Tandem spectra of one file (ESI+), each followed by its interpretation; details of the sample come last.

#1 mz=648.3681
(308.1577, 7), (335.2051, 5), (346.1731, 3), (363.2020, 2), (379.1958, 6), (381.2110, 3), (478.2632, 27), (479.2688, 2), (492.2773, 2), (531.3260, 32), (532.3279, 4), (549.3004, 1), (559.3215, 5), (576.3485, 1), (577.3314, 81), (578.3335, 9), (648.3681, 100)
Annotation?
C29H51N7NaO8+; most likely C29H51N7O8 as [M+Na]+. No structure assigned. Estimated probability 0.86. Retention time: 3.2 min.
Fragment ions: m/z 648.3681 C29H51N7NaO8+ (precursor) | m/z 577.3314 C26H46N6NaO7+ loss of C3H5NO | m/z 531.3260 C25H44N6NaO5+ loss of C4H7NO3 | m/z 379.1958 C16H28N4NaO5+ | m/z 308.1577 C13H23N3NaO4+

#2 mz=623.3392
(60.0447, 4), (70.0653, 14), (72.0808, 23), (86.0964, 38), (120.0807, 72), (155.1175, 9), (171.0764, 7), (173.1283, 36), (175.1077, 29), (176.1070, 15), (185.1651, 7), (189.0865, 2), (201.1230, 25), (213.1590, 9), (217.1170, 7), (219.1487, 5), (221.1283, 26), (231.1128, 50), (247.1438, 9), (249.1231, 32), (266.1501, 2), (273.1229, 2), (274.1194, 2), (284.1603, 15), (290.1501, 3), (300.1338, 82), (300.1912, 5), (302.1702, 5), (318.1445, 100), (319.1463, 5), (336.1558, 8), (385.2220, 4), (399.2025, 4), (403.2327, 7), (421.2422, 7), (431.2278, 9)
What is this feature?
Tentative composition C29H47N6O9+. Another ion of the same compound would help confirm this. Estimated probability 0.55. Retention time: 3.3 min.
Fragment ions: m/z 421.2422 C20H37O9+ | m/z 336.1558 C16H22N3O5+ | m/z 318.1445 C16H20N3O4+ | m/z 302.1702 C13H24N3O5+ | m/z 300.1912 C14H26N3O4+ | m/z 300.1338 C16H18N3O3+ | m/z 284.1603 C13H22N3O4+ | m/z 249.1231 C13H17N2O3+ | m/z 247.1438 C14H19N2O2+ | m/z 231.1128 C13H15N2O2+ | m/z 221.1283 C12H17N2O2+ | m/z 219.1487 C13H19N2O+ | m/z 213.1590 C11H21N2O2+ | m/z 201.1230 C9H17N2O3+ | m/z 185.1651 C10H21N2O+ | m/z 176.1070 C11H14NO+ | m/z 175.1077 C7H15N2O3+ | m/z 173.1283 C8H17N2O2+ | m/z 171.0764 C7H11N2O3+ | m/z 155.1175 C8H15N2O+ | m/z 120.0807 C8H10N+ | m/z 86.0964 C5H12N+ | m/z 72.0808 C4H10N+ | m/z 70.0653 C4H8N+

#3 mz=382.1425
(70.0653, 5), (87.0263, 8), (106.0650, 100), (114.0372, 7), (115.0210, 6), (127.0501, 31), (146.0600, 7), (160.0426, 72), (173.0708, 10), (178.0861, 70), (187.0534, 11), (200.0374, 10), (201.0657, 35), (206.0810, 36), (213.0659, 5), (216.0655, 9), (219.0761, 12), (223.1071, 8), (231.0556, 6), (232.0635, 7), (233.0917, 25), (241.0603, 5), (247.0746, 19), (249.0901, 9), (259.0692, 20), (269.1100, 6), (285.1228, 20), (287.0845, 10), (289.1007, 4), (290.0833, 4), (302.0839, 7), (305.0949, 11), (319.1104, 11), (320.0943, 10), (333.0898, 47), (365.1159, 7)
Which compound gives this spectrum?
C17H24N3O5S+; most likely C17H23N3O5S as [M+H]+. No structure assigned. Class: Carboxylic acids and derivatives. Estimated probability 0.81. Retention time: 3.3 min.
Possible structures for C17H23N3O5S [M+H]+ (probability): COC(=O)C(NC(=O)C(N)c1ccccc1)C1NC(C(=O)O)C(C)(C)S1 (in silico) 0.14 | something else 0.86
Fragment ions: m/z 365.1159 C17H21N2O5S+ loss of NH3 | m/z 333.0898 C16H17N2O4S+ loss of CH7NO | m/z 320.0943 C16H18NO4S+ loss of CH6N2O | m/z 319.1104 C16H19N2O3S+ loss of CH5NO2 | m/z 305.0949 C15H17N2O3S+ loss of C2H7NO2 | m/z 302.0839 C16H16NO3S+ loss of CH8N2O2 | m/z 289.1007 C15H17N2O2S+ loss of C2H7NO3 | m/z 287.0845 C15H15N2O2S+ loss of C2H9NO3 | m/z 285.1228 C16H17N2O3+ loss of CH7NO2S | m/z 269.1100 C16H17N2S+ loss of CH7NO5 | m/z 249.0901 C9H17N2O4S+ loss of C8H7NO | m/z 247.0746 C9H15N2O4S+ loss of C8H9NO | m/z 233.0917 C12H13N2O3+ loss of C5H11NO2S | m/z 232.0635 C9H14NO4S+ loss of C8H10N2O | m/z 223.1071 C11H15N2O3+ loss of C6H9NO2S | m/z 219.0761 C11H11N2O3+ loss of C6H13NO2S | m/z 213.0659 C12H9N2O2+ loss of C5H15NO3S | m/z 206.0810 C11H12NO3+ loss of C6H12N2O2S | m/z 201.0657 C11H9N2O2+ loss of C6H15NO3S | m/z 200.0374 C8H10NO3S+ loss of C9H14N2O2 | m/z 178.0861 C10H12NO2+ | m/z 173.0708 C10H9N2O+ | m/z 160.0426 C6H10NO2S+ | m/z 146.0600 C9H8NO+ | m/z 127.0501 C5H7N2O2+ | m/z 115.0210 C5H7OS+ | m/z 114.0372 C5H8NS+ | m/z 106.0650 C7H8N+ | m/z 87.0263 C4H7S+ | m/z 70.0653 C4H8N+

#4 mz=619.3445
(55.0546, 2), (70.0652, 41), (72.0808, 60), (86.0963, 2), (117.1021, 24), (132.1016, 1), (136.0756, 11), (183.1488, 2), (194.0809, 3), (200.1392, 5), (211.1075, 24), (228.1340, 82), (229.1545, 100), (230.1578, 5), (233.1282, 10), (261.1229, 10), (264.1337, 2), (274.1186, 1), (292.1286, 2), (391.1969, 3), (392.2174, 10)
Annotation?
[M+H]+ of C30H46N6O8; a weak lead is CCC(C)C(NC(=O)C(Cc1ccc(O)cc1)NC(=O)C(CCC(N)=O)NC(=O)C1CCCN1C(=O)C(N)C(C)C)C(=O)O or something close to it. Class: Polypeptides. Estimated probability 0.52. Retention time: 3.3 min.
Fragment ions: m/z 392.2174 C20H30N3O5+ | m/z 261.1229 C14H17N2O3+ | m/z 233.1282 C13H17N2O2+ | m/z 229.1545 C11H21N2O3+ | m/z 228.1340 C10H18N3O3+ | m/z 211.1075 C10H15N2O3+ | m/z 200.1392 C9H18N3O2+ | m/z 136.0756 C8H10NO+ | m/z 117.1021 C5H13N2O+ | m/z 72.0808 C4H10N+ | m/z 70.0652 C4H8N+

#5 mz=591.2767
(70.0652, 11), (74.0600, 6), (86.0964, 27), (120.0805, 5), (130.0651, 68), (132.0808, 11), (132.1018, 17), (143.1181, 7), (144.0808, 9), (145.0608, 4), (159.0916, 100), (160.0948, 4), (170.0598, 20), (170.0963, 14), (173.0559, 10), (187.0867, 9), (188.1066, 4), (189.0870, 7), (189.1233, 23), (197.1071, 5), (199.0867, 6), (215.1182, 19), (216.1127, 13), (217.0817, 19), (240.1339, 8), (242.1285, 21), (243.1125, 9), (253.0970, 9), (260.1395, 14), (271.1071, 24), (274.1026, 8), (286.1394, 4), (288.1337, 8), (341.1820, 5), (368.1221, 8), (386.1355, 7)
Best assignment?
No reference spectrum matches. Ranked ion formulas (unconfirmed): C27H39N6O9+ (score 0.27, explains 100%). By mass alone: 173.0559 C6H9N2O4+, 170.0963 C12H12N+, 159.0916 C10H11N2+, 144.0808 C10H10N+, 143.1181 C7H15N2O+, 132.1018 C6H14NO2+, 132.0808 C9H10N+, 130.0651 C9H8N+, 86.0964 C5H12N+, 74.0600 C3H8NO+, 70.0652 C4H8N+. Often a marker: 159.0916 (tryptophan immonium), 130.0651 (indole methylene), 86.0964 (leucine or isoleucine immonium); isomers are possible. Retention time: 3.3 min.

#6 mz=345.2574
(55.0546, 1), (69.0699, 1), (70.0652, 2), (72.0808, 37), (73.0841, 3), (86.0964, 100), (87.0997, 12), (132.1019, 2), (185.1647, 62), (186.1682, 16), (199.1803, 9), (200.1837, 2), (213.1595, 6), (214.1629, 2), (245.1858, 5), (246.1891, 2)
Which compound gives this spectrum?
Tentative composition C17H34N3O4+. The selected precursor is its M+1 isotope peak. Estimated probability 0.55. Retention time: 3.3 min.

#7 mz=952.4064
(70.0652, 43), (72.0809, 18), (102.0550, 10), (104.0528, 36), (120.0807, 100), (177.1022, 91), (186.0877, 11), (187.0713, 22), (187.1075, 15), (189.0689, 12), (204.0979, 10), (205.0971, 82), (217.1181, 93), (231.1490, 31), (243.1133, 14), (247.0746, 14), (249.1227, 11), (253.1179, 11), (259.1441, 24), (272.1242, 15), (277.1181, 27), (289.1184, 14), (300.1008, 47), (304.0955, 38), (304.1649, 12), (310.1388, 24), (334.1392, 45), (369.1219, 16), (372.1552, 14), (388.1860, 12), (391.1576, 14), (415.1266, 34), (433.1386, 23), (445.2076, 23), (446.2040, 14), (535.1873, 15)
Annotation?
Tentative composition C41H62N9O15S+. Estimated probability 0.56. Retention time: 3.3 min.
Fragment ions: m/z 310.1388 C14H20N3O5+ | m/z 304.1649 C16H22N3O3+ | m/z 249.1227 C13H17N2O3+ | m/z 231.1490 C14H19N2O+ | m/z 217.1181 C9H17N2O4+ | m/z 204.0979 C7H14N3O4+ | m/z 187.1075 C8H15N2O3+ | m/z 187.0713 C7H11N2O4+ | m/z 186.0877 C7H12N3O3+ | m/z 177.1022 C10H13N2O+ | m/z 120.0807 C8H10N+ | m/z 104.0528 C4H10NS+ | m/z 102.0550 C4H8NO2+ | m/z 72.0809 C4H10N+ | m/z 70.0652 C4H8N+

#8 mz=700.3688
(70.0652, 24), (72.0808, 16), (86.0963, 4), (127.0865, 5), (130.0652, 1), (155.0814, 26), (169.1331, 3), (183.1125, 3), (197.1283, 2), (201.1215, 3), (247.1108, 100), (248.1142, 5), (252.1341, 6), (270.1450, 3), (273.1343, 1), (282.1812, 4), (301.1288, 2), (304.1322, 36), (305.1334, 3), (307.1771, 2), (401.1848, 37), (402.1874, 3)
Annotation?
C31H54N7O9S+; most likely C31H53N7O9S as [M+H]+. No structure assigned. Estimated probability 0.74. Retention time: 3.3 min.
Possible structures for C31H53N7O9S [M+H]+ (probability): CSCCC(NC(=O)C1CCCN1C(=O)CNC(=O)C1CCCN1C(=O)C(NC(=O)C(NC(=O)C(N)C(C)C)C(C)O)C(C)C)C(=O)O (in silico) 0.16 | something else 0.84
Fragment ions: m/z 252.1341 C12H18N3O3+ | m/z 155.0814 C7H11N2O2+ | m/z 127.0865 C6H11N2O+ | m/z 86.0963 C5H12N+ | m/z 72.0808 C4H10N+ | m/z 70.0652 C4H8N+

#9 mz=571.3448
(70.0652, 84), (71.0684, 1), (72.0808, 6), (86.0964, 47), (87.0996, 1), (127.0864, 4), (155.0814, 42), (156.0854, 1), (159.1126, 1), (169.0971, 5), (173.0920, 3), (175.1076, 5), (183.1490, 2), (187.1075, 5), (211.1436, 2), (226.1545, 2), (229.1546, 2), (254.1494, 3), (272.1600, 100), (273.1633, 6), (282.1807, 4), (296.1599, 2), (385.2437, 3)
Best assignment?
Tentative composition C26H47N6O8+. Another ion of the same compound would help confirm this. Estimated probability 0.82. Retention time: 3.4 min.
Fragment ions: m/z 272.1600 C12H22N3O4+ | m/z 187.1075 C8H15N2O3+ | m/z 175.1076 C7H15N2O3+ | m/z 169.0971 C8H13N2O2+ | m/z 155.0814 C7H11N2O2+ | m/z 86.0964 C5H12N+ | m/z 72.0808 C4H10N+ | m/z 70.0652 C4H8N+

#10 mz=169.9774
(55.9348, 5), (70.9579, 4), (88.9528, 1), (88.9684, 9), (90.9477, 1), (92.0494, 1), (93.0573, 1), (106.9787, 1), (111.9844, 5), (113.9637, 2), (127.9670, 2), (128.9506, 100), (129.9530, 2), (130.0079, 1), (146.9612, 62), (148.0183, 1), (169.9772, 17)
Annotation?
Reads as inorganic or metal-containing ion. Estimated probability 0.80. Retention time: 3.4 min.

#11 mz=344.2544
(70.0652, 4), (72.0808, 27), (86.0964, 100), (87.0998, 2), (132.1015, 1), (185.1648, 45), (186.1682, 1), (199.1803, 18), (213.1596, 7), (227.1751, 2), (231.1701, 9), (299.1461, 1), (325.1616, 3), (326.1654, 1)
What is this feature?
[M+H]+ of C17H33N3O4; a weak lead is Val-Leu-Ile, CCC(C)C(NC(=O)C(CC(C)C)NC(=O)C(N)C(C)C)C(=O)O or something close to it. Class: Polypeptides. Estimated probability 0.51. Retention time: 3.4 min.
Fragment ions: m/z 231.1701 C11H23N2O3+ loss of C6H11NO | m/z 213.1596 C11H21N2O2+ loss of C6H13NO2 | m/z 199.1803 C11H23N2O+ loss of C6H11NO3 | m/z 185.1648 C10H21N2O+ loss of C7H13NO3 | m/z 86.0964 C5H12N+ | m/z 72.0808 C4H10N+ | m/z 70.0652 C4H8N+

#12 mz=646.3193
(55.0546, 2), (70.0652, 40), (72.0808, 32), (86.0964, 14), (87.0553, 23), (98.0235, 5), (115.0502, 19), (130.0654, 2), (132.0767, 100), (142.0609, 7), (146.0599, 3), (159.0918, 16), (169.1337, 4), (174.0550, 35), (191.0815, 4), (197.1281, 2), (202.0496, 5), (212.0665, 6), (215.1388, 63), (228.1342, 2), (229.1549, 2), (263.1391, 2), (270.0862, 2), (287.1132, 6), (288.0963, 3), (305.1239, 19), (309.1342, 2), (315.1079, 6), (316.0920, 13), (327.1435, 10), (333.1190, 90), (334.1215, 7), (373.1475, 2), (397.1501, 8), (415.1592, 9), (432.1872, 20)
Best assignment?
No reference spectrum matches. No formula scored well. By mass alone: 159.0918 C10H11N2+, 142.0609 C5H8N3O2+, 115.0502 C4H7N2O2+, 98.0235 C4H4NO2+, 87.0553 C3H7N2O+, 86.0964 C5H12N+, 72.0808 C4H10N+, 70.0652 C4H8N+. Often a marker: 159.0918 (tryptophan immonium), 70.0652 (proline immonium); isomers are possible. Retention time: 3.4 min.

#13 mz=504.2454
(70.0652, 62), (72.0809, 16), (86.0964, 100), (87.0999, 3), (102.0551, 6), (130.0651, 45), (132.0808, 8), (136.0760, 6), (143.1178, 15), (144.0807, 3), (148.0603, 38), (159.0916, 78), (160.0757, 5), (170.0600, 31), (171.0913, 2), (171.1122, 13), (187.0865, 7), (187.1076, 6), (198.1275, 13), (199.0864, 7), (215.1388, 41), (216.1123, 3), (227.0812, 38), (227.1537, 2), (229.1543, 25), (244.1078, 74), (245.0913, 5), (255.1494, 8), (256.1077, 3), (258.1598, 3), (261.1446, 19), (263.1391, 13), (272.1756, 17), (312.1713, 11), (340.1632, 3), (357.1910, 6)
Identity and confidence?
Tentative composition C24H34N5O7+. Estimated probability 0.50. Retention time: 3.4 min.
Fragment ions: m/z 312.1713 C18H22N3O2+ loss of C6H12N2O5 | m/z 272.1756 C16H22N3O+ | m/z 263.1391 C14H19N2O3+ | m/z 261.1446 C11H21N2O5+ | m/z 255.1494 C16H19N2O+ | m/z 245.0913 C13H13N2O3+ | m/z 244.1078 C13H14N3O2+ | m/z 229.1543 C11H21N2O3+ | m/z 227.0812 C13H11N2O2+ | m/z 215.1388 C10H19N2O3+ | m/z 199.0864 C12H11N2O+ | m/z 198.1275 C14H16N+ | m/z 187.1076 C8H15N2O3+ | m/z 187.0865 C11H11N2O+ | m/z 171.1122 C8H15N2O2+ | m/z 170.0600 C11H8NO+ | m/z 160.0757 C10H10NO+ | m/z 159.0916 C10H11N2+ | m/z 148.0603 C5H10NO4+ | m/z 143.1178 C7H15N2O+ | m/z 136.0760 C8H10NO+ | m/z 132.0808 C9H10N+ | m/z 130.0651 C9H8N+ | m/z 102.0551 C4H8NO2+ | m/z 86.0964 C5H12N+ | m/z 72.0809 C4H10N+ | m/z 70.0652 C4H8N+

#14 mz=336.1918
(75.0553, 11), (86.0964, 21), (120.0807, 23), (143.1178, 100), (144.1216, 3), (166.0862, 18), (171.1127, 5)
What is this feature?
[M+H]+ of C17H25N3O4; a weak lead is Gly-Leu-Phe, CC(C)CC(NC(=O)CN)C(=O)NC(Cc1ccccc1)C(=O)O or something close to it. Estimated probability 0.52. Retention time: 3.4 min.
Possible structures for C17H25N3O4 [M+H]+ (probability): Gly-Ile-Phe, CCC(C)C(NC(=O)CN)C(=O)NC(Cc1ccccc1)C(=O)O 0.22 | Gly-Leu-Phe, CC(C)CC(NC(=O)CN)C(=O)NC(Cc1ccccc1)C(=O)O 0.19 | something else 0.59
Fragment ions: m/z 171.1127 C8H15N2O2+ loss of C9H11NO2 | m/z 166.0862 C9H12NO2+ loss of C8H14N2O2 | m/z 143.1178 C7H15N2O+ loss of C10H11NO3 | m/z 120.0807 C8H10N+ | m/z 86.0964 C5H12N+ | m/z 75.0553 C2H7N2O+

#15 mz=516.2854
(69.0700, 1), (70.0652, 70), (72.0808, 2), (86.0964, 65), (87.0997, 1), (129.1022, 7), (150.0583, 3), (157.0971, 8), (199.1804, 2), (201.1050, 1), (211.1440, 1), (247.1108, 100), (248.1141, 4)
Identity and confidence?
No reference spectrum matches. No formula scored well. By mass alone: 157.0971 C7H13N2O2+, 129.1022 C6H13N2O+, 86.0964 C5H12N+, 70.0652 C4H8N+. Often a marker: 86.0964 (leucine or isoleucine immonium), 70.0652 (proline immonium); isomers are possible. Retention time: 3.4 min.

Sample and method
Source given for the study: Mammalia
Acquired on: Q Exactive
Method: LC-MS/MS, Q Exactive, DDA
Material: in vitro digested food
Extract: 50% methanol
Data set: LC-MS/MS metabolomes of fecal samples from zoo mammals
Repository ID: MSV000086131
